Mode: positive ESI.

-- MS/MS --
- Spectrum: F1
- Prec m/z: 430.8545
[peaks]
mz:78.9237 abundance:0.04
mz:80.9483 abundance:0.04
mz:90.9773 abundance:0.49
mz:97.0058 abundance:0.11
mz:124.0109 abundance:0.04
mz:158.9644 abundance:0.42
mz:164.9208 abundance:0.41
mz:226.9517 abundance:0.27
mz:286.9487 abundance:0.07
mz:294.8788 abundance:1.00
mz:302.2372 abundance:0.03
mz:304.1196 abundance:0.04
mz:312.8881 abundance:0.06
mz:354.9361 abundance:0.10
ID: Likely inorganic or metal-containing ion. (p = 0.80) The spectrum may be mixed. Observed at 2063 s. Collision energy 27.5.

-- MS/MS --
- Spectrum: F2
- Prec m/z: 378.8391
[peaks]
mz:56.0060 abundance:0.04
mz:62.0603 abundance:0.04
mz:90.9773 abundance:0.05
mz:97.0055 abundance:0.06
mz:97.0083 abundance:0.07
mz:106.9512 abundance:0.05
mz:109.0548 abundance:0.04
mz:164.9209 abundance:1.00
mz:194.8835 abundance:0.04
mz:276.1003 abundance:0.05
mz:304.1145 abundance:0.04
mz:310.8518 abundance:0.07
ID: Likely inorganic or metal-containing ion. This scan alone may not settle the call. (p = 0.78). Observed at 2066 s. Collision energy 27.5.

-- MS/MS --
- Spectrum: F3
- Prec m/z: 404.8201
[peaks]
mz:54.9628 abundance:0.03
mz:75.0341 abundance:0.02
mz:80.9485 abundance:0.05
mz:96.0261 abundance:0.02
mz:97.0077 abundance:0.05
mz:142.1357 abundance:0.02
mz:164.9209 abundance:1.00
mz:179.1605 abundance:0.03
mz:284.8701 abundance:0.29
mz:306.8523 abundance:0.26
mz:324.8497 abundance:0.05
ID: Likely inorganic or metal-containing ion. (p = 0.80). Observed at 2062 s. Collision energy 27.5.

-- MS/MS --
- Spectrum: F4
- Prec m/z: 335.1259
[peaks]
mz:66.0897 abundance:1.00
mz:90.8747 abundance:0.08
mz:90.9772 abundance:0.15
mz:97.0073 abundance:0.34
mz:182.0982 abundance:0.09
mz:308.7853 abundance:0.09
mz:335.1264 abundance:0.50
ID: The ion is C19H20NaO4+. Another ion of the same compound would help confirm this. Some main peaks are unassigned, so the spectrum may be mixed. Observed at 2065 s. Collision energy 27.5.

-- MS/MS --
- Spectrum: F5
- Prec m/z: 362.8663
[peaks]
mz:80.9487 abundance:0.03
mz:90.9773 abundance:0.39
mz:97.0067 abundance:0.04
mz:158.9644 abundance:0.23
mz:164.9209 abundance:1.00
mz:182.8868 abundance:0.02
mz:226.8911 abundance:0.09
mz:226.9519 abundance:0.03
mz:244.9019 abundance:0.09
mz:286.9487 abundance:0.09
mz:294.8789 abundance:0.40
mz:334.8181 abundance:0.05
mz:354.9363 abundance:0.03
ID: Likely inorganic or metal-containing ion. (p = 0.80). Observed at 2067 s. Collision energy 27.5.

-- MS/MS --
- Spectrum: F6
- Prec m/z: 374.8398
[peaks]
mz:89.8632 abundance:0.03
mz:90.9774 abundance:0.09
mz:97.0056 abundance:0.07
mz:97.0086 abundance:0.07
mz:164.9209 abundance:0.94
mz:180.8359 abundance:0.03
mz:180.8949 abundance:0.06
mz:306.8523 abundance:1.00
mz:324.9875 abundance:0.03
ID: Likely inorganic or metal-containing ion. (p = 0.80). Observed at 2064 s. Collision energy 27.5.

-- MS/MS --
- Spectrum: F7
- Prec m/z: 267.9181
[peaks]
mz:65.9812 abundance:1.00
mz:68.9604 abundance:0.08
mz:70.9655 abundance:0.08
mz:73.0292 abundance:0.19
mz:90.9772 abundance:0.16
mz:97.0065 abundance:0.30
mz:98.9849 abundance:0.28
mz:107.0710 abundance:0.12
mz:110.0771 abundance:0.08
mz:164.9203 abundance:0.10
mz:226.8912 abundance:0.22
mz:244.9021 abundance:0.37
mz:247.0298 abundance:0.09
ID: Likely inorganic or metal-containing ion. (p = 0.80) The spectrum may be mixed. Observed at 2066 s. Collision energy 27.5.

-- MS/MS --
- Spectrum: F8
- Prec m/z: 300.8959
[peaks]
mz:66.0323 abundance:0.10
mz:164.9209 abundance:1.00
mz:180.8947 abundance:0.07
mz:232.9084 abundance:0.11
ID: Likely inorganic or metal-containing ion. (p = 0.80). Observed at 2067 s. Collision energy 27.5.

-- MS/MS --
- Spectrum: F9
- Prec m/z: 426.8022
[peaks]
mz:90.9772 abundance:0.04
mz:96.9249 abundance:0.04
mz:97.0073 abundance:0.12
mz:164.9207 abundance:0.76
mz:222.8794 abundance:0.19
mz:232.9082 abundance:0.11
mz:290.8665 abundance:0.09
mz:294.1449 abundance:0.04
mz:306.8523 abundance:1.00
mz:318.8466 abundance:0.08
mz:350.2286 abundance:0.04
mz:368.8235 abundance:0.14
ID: Likely inorganic or metal-containing ion. (p = 0.80). Observed at 2063 s. Collision energy 27.5.

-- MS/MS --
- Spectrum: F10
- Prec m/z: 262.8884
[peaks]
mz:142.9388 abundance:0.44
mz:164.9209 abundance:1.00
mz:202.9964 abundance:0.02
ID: Likely inorganic or metal-containing ion. (p = 0.80). Observed at 2067 s. Collision energy 27.5.

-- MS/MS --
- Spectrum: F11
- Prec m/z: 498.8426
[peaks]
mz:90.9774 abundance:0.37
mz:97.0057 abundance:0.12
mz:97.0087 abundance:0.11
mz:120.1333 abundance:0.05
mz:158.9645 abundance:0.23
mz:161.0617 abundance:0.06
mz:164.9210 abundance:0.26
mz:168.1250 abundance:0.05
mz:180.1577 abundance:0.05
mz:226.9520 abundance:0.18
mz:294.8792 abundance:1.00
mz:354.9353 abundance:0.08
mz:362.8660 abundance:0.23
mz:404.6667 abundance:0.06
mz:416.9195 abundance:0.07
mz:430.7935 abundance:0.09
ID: Likely inorganic or metal-containing ion. (p = 0.80) The spectrum may be mixed. Observed at 2066 s. Collision energy 27.5.

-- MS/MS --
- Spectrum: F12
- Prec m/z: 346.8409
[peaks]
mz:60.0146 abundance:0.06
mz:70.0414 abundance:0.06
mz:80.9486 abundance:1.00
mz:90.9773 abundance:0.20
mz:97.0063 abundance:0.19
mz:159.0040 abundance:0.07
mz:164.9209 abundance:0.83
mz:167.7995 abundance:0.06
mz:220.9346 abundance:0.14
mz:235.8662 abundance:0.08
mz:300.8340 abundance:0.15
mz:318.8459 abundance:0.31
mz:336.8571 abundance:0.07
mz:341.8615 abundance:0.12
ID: Likely inorganic or metal-containing ion. (p = 0.80). Observed at 2065 s. Collision energy 27.5.

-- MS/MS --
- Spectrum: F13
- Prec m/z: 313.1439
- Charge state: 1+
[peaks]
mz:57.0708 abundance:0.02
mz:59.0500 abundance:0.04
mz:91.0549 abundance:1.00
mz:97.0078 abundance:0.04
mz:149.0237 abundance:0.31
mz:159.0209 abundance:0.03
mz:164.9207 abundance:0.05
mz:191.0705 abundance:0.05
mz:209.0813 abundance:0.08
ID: Likely Benzyl butyl phthalate, CCCCOC(=O)c1ccccc1C(=O)OCc1ccccc1 or a close isomer (C19H20O4, [M+H]+). Class: Benzene and substituted derivatives. (p = 0.83). Observed at 2067 s. Collision energy 27.5.
Annotated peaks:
209.0813 C11H13O4+
191.0705 C11H11O3+
149.0237 C8H5O3+
91.0549 C7H7+
Chance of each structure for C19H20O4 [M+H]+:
0.83 Benzyl butyl phthalate, CCCCOC(=O)c1ccccc1C(=O)OCc1ccccc1
0.17 other

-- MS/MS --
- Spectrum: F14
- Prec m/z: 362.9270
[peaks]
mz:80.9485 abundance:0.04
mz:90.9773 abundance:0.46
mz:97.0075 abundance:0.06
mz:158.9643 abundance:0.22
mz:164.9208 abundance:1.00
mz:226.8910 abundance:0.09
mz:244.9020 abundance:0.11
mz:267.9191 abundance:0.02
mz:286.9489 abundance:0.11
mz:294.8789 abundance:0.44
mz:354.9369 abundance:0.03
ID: Likely inorganic or metal-containing ion. (p = 0.80) The spectrum may be mixed. Observed at 2063 s. Collision energy 27.5.

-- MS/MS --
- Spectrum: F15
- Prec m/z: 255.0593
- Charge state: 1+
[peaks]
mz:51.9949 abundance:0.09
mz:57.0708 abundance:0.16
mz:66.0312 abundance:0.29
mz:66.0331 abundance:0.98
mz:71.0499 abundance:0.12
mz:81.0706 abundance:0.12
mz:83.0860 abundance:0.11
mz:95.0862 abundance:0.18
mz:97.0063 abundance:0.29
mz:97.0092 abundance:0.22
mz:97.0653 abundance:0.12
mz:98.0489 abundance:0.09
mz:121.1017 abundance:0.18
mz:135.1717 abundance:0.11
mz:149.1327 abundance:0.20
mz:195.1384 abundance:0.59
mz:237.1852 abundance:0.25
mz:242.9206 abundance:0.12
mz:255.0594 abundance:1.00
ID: Formula: undetermined. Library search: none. Observed at 2062 s. Collision energy 27.5.

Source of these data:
Species: Homo sapiens
Mass spectrometer: Thermo Q Exactive Orbitrap
Preparation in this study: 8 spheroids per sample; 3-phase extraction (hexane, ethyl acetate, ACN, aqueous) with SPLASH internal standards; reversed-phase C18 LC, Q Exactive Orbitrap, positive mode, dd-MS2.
Strain: TERT-hWA
Material: Adipocyte spheroids
Extract: hexane phase
Method: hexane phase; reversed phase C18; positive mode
Treatment: adipogenic differentiation cocktail
Time: day 6
Data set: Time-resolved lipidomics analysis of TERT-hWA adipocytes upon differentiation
